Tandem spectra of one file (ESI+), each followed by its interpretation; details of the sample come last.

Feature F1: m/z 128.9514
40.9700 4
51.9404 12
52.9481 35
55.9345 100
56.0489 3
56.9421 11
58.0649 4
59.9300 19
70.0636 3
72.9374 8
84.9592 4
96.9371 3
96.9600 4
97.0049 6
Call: Reads as inorganic or metal-containing ion. Estimated probability 0.80.

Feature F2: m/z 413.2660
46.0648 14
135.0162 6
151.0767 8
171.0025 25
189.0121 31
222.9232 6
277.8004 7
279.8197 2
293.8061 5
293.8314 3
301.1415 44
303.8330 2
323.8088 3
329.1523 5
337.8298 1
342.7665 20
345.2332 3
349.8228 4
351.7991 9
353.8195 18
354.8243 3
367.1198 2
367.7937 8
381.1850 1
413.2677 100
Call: [M+Na]+ of C24H38O4; a weak lead is Diisooctyl phthalate, CC(C)CCCCCOC(=O)c1ccccc1C(=O)OCCCCCC(C)C or something close to it.

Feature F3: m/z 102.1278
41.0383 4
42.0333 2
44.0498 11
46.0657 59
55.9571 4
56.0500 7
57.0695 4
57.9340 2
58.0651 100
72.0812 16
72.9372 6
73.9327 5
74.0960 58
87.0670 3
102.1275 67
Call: [M+H]+ of C6H15N, probably Triethylamine, CCN(CC)CC. Likely class: Organonitrogen compounds. Estimated probability 0.80.
Peak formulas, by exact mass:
- 44.0498 = C2H6N+ (C4H10 lost)
- 46.0657 = C2H8N+ (C4H8 lost)
- 57.0695 = C4H9+ (C2H7N lost)
- 58.0651 = C3H8N+ (C3H8 lost)
- 72.0812 = C4H10N+ (C2H6 lost)
- 74.0960 = C4H12N+ (C2H4 lost)
- 102.1275 = precursor
Possible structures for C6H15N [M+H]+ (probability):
- Triethylamine, CCN(CC)CC: 80%
- other: 20%

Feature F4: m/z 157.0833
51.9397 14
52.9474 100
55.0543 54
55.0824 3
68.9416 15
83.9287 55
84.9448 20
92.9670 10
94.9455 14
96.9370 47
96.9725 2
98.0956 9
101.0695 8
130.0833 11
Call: Reads as inorganic or metal-containing ion. Estimated probability 0.80.

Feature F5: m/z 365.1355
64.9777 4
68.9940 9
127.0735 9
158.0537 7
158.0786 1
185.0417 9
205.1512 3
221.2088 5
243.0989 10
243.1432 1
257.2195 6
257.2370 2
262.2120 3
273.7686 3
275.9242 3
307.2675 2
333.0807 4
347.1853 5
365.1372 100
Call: Ion formula probably C20H22NaO5+. Estimated probability 0.55.
Peak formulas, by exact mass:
- 68.9940 = CH2NaO2+
- 127.0735 = C5H12NaO2+
- 185.0417 = C6H10NaO5+
- 243.0989 = C13H16NaO3+
- 365.1372 = precursor

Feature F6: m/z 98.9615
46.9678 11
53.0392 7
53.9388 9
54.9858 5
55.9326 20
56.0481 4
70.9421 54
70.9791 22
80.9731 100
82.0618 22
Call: Reads as inorganic or metal-containing ion. Estimated probability 0.80.

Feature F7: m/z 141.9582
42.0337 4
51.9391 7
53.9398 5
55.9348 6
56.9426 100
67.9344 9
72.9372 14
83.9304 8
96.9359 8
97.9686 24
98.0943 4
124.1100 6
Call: Reads as inorganic or metal-containing ion. Estimated probability 0.80.

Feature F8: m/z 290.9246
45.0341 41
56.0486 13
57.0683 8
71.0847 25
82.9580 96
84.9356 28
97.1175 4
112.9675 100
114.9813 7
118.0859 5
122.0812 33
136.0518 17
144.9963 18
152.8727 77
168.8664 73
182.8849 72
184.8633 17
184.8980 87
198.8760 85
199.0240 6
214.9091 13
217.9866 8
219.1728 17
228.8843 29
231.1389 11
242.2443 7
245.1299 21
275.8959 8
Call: Reads as inorganic or metal-containing ion. Estimated probability 0.65.

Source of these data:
Species: Homo sapiens
Acquired on: 6545 Q-TOF LC/MS
Study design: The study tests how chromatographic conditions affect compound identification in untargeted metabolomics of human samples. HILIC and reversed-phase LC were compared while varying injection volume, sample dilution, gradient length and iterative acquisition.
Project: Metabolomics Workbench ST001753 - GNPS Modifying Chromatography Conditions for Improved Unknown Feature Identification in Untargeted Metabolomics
